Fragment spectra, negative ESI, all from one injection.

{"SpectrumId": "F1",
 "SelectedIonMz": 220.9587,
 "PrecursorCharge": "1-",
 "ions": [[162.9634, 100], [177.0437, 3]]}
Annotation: Composition C8H5Cl2O3-; not identified further. What was isolated is the M+2 isotope of that ion. Eluted at 4.7 min. Collision energy 35.

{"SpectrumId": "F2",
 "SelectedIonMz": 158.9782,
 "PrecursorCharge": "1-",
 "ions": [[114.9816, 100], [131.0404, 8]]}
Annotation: Likely inorganic or metal-containing ion. This scan alone may not settle the call. Estimated probability 0.78. Eluted at 4.7 min. Collision energy 35.

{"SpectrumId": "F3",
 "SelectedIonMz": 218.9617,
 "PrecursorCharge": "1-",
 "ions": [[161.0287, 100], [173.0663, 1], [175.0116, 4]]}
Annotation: Ion formula probably C8H5Cl2O3-. This scan alone may not settle the call. Much of the strong signal is not assigned to this ion. Eluted at 4.7 min. Collision energy 35.

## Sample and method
Listed for the study as a whole: Jatropha curcas, blank sample
MS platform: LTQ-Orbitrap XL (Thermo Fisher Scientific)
Sample: tissue: fruit; isolate: KDRI2022_SE15_JC0002; dev stage: stage 2
Study: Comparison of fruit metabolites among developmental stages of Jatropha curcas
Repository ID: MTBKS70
